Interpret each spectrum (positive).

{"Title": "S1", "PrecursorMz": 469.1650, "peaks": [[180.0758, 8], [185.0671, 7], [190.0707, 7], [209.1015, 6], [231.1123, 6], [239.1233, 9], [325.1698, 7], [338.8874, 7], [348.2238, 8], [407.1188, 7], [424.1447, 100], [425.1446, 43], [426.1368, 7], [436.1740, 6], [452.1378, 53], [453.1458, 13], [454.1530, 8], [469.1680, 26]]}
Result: Mass differences fit NH3 to 452.1378, CH3NO to 424.1447. RT = 274 s

{"Title": "S2", "PrecursorMz": 222.0910, "peaks": [[104.0507, 3], [105.0713, 2], [116.0529, 3], [152.0602, 4], [162.0552, 3], [166.0717, 6], [167.0850, 28, "C13H11+ loss of C2HNO"], [168.0912, 11], [178.0729, 5], [179.0747, 3], [189.9353, 3], [191.0026, 3], [193.0873, 25], [194.0959, 100, "C14H12N+ loss of CO"], [195.0999, 16], [196.0723, 3], [207.0322, 5], [209.0140, 5]]}
Result: C15H12NO+; most likely C15H11NO as [M+H]+. No structure assigned. RT = 280 s.
Possible structures for C15H11NO [M+H]+ (probability): 6-phenyl-1H-indole-4-carbaldehyde, O=Cc1cc(-c2ccccc2)cc2[nH]ccc12 (0.08) | 3-(1H-indol-5-yl)benzaldehyde, O=Cc1cccc(-c2ccc3[nH]ccc3c2)c1 (0.04) | not listed (0.88)

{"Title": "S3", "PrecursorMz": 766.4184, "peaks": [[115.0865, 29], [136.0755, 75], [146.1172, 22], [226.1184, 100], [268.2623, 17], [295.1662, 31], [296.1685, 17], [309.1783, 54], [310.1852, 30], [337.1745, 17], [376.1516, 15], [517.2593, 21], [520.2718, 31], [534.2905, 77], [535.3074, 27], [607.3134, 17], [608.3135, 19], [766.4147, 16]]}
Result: Small ions: 115.0865 C5H11N2O+. RT = 335 s

{"Title": "S4", "PrecursorMz": 206.0958, "peaks": [[128.0493, 11, "C9H6N+ loss of C6H6"], [130.0461, 2], [140.0646, 3], [146.0564, 6], [150.0722, 3], [160.0889, 2], [162.0163, 3], [168.0464, 2], [177.0655, 3], [178.0771, 100], [179.0838, 94, "C14H11+ loss of HCN"], [180.0890, 16], [189.0711, 3], [191.0723, 11], [194.0627, 2], [204.0794, 62], [206.0962, 72, "C15H12N+ precursor"]]}
Result: C15H12N+; most likely C15H11N as [M+H]+. No structure assigned. RT = 397 s

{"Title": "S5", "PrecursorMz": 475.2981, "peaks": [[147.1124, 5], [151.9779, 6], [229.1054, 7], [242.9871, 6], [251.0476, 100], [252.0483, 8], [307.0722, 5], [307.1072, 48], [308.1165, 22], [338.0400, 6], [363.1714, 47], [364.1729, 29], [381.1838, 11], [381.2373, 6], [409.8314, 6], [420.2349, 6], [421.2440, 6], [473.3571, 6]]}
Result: C28H44O4P+; most likely C28H43O4P as [M+H]+. No structure assigned. RT = 425 s

{"Title": "S6", "PrecursorMz": 485.1121, "peaks": [[167.0943, 6, "C7H13FN2Na+"], [170.9659, 7], [173.0968, 7], [180.0817, 8], [225.0456, 9], [226.0553, 6], [227.0410, 7], [229.0171, 6], [275.1606, 6], [284.2560, 6], [284.9995, 7], [287.0053, 11], [299.0582, 11], [301.0643, 23], [302.0826, 9], [369.0530, 6], [483.3430, 6], [485.1137, 100, "C23H21F3N2NaO3S+ precursor"]]}
Result: Tentative composition C23H21F3N2NaO3S+. This ion alone may not settle the call. RT = 426 s

{"Title": "S7", "PrecursorMz": 475.2380, "peaks": [[130.0652, 48, "C9H8N+"], [143.0684, 17], [144.0854, 12], [181.1003, 76, "C14H13+"], [198.1270, 69, "C14H16N+"], [218.0991, 22], [220.1128, 54, "C16H14N+"], [221.1124, 19], [222.1274, 10, "C16H16N+"], [231.1079, 13], [254.1143, 12], [278.1196, 100], [290.1136, 10], [310.1534, 17], [312.1770, 10], [339.1825, 15, "C24H23N2+"], [344.1651, 59, "C23H22NO2+"], [368.1680, 14]]}
Result: The ion is C32H31N2O2+. RT = 438 s

{"Title": "S8", "PrecursorMz": 637.3047, "peaks": [[147.1167, 17, "C11H15+"], [148.1197, 4], [189.1608, 3], [227.0526, 3], [239.0439, 11, "C4H17O7P2+"], [295.1048, 4], [337.0239, 75], [338.0267, 5], [355.0336, 6], [393.0872, 77, "C15H23O8P2+"], [394.0896, 13], [469.1207, 12], [525.1780, 49, "C25H35O8P2+"], [526.1835, 13], [581.2427, 100, "C29H43O8P2+ loss of C4H8"], [582.2467, 24], [583.2467, 8], [637.3041, 19, "C33H51O8P2+ precursor"]]}
Result: Tentative composition C33H51O8P2+. RT = 452 s.
Possible structures for C33H50O8P2 [M+H]+ (probability): CC(C)(C)c1ccc(OP2(=O)OCC3(CO2)COP(=O)(Oc2ccc(C(C)(C)C)cc2C(C)(C)C)OC3)c(C(C)(C)C)c1 (0.47) | not listed (0.53)

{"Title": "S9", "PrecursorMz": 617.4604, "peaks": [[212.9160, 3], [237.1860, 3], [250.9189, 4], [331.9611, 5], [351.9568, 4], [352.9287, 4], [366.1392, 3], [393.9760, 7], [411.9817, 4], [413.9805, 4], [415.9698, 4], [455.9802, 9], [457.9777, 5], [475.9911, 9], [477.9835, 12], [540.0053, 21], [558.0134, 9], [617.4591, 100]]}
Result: Tentative composition C32H66NaO9+. This ion alone may not settle the call. RT = 478 s

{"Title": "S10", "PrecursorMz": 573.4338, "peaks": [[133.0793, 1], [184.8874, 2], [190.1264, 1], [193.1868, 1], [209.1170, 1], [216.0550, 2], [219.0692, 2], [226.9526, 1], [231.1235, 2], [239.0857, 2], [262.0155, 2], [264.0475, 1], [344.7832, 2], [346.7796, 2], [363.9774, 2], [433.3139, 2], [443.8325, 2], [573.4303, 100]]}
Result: The ion is C30H62NaO8+. This ion alone may not settle the call. RT = 479 s

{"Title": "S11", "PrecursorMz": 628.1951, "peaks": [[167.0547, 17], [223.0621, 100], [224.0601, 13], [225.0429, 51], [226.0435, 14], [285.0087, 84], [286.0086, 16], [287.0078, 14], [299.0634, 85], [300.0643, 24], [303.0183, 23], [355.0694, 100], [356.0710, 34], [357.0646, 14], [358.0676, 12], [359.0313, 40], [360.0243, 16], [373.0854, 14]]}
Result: Likely siloxane background ion. RT = 492 s

{"Title": "S12", "PrecursorMz": 338.3412, "peaks": [[95.0860, 51, "C7H11+"], [97.0642, 38, "C6H9O+"], [97.1007, 52, "C7H13+"], [100.0745, 74, "C5H10NO+"], [107.0846, 77, "C8H11+"], [109.0997, 43, "C8H13+"], [111.0783, 57], [111.1171, 54, "C8H15+"], [114.0905, 43, "C6H12NO+"], [121.1004, 86, "C9H13+"], [125.0949, 51, "C8H13O+"], [135.1160, 100, "C10H15+"], [139.1113, 32, "C9H15O+"], [149.1310, 57, "C11H17+"], [296.3316, 54, "C20H42N+ loss of C2H2O"], [303.3008, 45], [321.3161, 24, "C22H41O+ loss of NH3"], [338.3400, 76, "C22H44NO+ precursor"]]}
Result: C22H44NO+; most likely C22H43NO as [M+H]+. No structure assigned. Likely class: Fatty Acyls. RT = 504 s

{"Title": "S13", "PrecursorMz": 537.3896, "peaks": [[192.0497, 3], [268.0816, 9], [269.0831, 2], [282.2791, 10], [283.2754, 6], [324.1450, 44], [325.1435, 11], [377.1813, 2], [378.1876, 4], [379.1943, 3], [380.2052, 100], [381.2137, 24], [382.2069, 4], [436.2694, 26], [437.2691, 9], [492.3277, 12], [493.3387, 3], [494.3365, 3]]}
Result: Tentative formulas, best first: C30H53N2O6+ (score 0.19, explains 79%). RT = 511 s

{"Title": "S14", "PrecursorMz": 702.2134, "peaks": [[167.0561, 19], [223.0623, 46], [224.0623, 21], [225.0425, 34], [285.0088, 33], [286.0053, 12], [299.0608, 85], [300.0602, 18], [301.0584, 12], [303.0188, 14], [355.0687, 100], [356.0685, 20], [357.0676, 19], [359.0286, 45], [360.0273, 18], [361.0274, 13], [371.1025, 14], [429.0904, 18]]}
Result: Likely siloxane background ion. RT = 518 s

{"Title": "S15", "PrecursorMz": 247.1667, "peaks": [[98.0638, 7], [103.0501, 6], [104.0586, 6], [107.0597, 13, "C6H7N2+"], [109.0891, 6], [120.0792, 6, "C8H10N+"], [124.0867, 100, "C6H10N3+"], [125.0887, 9], [148.0860, 14, "C8H10N3+ loss of C4H9N3"], [149.0885, 18], [165.1153, 6], [173.1055, 8], [190.0975, 4], [200.0916, 8], [217.1368, 5], [228.1260, 5], [245.1066, 4], [245.1575, 5]]}
Result: Tentative composition C12H19N6+. A better scan would help confirm this. RT = 522 s

{"Title": "S16", "PrecursorMz": 394.3465, "peaks": [[134.0955, 15, "C9H12N+"], [135.0995, 1], [251.1669, 1], [282.2180, 1], [322.2529, 9, "C23H32N+ loss of C5H12"], [323.2593, 6], [324.2585, 1], [394.3469, 100, "C28H44N+ precursor"]]}
Result: Likely DODPA, CC(C)(C)CC(C)(C)c1ccc(Nc2ccc(C(C)(C)CC(C)(C)C)cc2)cc1 (C28H43N, [M+H]+). Likely class: Benzene and substituted derivatives. RT = 539 s.
Possible structures for C28H43N [M+H]+ (probability): DODPA, CC(C)(C)CC(C)(C)c1ccc(Nc2ccc(C(C)(C)CC(C)(C)C)cc2)cc1 (0.71) | CCCCCC(C)(C)c1ccc(Nc2ccc(C(C)(C)CCCCC)cc2)cc1 (0.12) | CCC(C)(C)C(C)(C)c1ccc(Nc2ccc(C(C)(C)C(C)(C)CC)cc2)cc1 (0.04) | not listed (0.13)

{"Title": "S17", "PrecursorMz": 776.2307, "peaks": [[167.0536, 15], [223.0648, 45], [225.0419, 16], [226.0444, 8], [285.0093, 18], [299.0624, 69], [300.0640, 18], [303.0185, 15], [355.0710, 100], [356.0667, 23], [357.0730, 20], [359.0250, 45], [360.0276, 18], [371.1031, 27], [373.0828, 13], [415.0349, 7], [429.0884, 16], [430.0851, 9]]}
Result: Likely siloxane background ion. RT = 541 s

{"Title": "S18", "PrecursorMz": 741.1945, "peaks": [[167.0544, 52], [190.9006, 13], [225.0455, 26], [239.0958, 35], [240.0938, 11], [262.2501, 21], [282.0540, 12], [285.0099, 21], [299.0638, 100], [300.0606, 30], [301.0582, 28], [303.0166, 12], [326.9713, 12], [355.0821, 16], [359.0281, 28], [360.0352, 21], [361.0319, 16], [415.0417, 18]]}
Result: Likely siloxane background ion. A better scan would help confirm this. RT = 542 s

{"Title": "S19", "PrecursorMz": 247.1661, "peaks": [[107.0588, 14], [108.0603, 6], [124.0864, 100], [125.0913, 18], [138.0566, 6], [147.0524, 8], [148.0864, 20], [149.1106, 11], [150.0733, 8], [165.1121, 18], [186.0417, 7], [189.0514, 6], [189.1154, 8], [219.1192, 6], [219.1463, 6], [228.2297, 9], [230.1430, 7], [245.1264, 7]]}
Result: Possibly a dimer of the ion at 124.0864. RT = 552 s

{"Title": "S20", "PrecursorMz": 593.5967, "peaks": [[107.9657, 3], [254.0685, 3], [295.1094, 2], [309.3289, 17], [310.3103, 100, "C20H40NO+"], [311.3135, 21], [312.3218, 2], [327.3350, 12, "C20H43N2O+"], [328.3489, 4], [335.2051, 2], [339.3611, 3], [591.4333, 2]]}
Result: Tentative composition C38H77N2O2+. This spectrum alone may not be enough to confirm it. RT = 563 s.
Possible structures for C38H76N2O2 [M+H]+ (probability): CCCCCCCCCCCCCCCCCC(=O)NCCNC(=O)CCCCCCCCCCCCCCCCC (0.41) | not listed (0.59)

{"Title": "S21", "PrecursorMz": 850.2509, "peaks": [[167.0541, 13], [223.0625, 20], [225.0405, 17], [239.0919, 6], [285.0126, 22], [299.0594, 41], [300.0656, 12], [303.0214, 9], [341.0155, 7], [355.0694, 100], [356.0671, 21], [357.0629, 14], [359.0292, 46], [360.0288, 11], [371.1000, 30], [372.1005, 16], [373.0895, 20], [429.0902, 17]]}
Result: Likely siloxane background ion. RT = 565 s

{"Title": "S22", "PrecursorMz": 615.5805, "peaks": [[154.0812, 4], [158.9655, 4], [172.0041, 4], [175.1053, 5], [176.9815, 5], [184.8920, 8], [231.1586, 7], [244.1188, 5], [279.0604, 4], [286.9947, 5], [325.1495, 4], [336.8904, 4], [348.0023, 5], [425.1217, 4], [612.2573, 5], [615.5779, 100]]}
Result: The ion is C38H76N2NaO2+. This ion alone may not settle the call. RT = 568 s

{"Title": "S23", "PrecursorMz": 509.5050, "peaks": [[150.1098, 7], [176.0658, 8], [190.8984, 7], [220.9865, 9], [226.2140, 26], [253.2607, 9], [254.2464, 100, "C16H32NO+"], [255.2545, 22], [271.2699, 14], [281.2921, 8, "C18H37N2+"], [282.2761, 49, "C18H36NO+"], [283.2893, 16], [295.1379, 11], [310.3044, 12], [332.8127, 8], [336.8040, 9], [343.1894, 12], [382.8176, 8]]}
Result: C32H65N2O2+; most likely C32H64N2O2 as [M+H]+. No structure assigned. Likely class: Fatty Acyls. A better scan would help confirm this. RT = 579 s.
Possible structures for C32H64N2O2 [M+H]+ (probability): N-[2-(tetradecanoylamino)ethyl]hexadecanamide, CCCCCCCCCCCCCCCC(=O)NCCNC(=O)CCCCCCCCCCCCC (0.45) | not listed (0.55)

{"Title": "S24", "PrecursorMz": 547.3994, "peaks": [[162.0463, 7], [176.0411, 6], [176.0654, 15], [188.0066, 11], [193.0116, 100, "C9H5O5+"], [197.1149, 7], [199.1684, 9, "C12H23O2+"], [205.0468, 6], [211.0241, 22, "C9H7O6+"], [240.9690, 9], [242.2136, 7], [305.1367, 47, "C17H21O5+"], [306.1461, 15], [307.1433, 7], [323.1443, 9], [410.9861, 9], [426.7290, 8], [545.4124, 6]]}
Result: C33H55O6+; most likely C33H54O6 as [M+H]+. No structure assigned. Likely class: Benzene and substituted derivatives. RT = 586 s.
Possible structures for C33H54O6 [M+H]+ (probability): trioctyl benzene-1,2,4-tricarboxylate, CCCCCCCCOC(=O)c1ccc(C(=O)OCCCCCCCC)c(C(=O)OCCCCCCCC)c1 (0.30) | Tris(2-ethylhexyl)trimellitate, CCCCC(CC)COC(=O)c1ccc(C(=O)OCC(CC)CCCC)c(C(=O)OCC(CC)CCCC)c1 (0.21) | not listed (0.49)

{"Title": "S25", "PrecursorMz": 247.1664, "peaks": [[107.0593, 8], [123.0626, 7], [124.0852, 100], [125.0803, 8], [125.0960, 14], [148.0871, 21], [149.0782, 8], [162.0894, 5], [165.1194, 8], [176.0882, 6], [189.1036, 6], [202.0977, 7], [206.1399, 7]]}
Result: The ion is C12H19N6+. A better scan would help confirm this. Much of the strong signal is not assigned to this ion. RT = 586 s

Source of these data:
Sample origin: Actinomycetes
Dataset: T ISH SEVEN STRAIN MODELLING
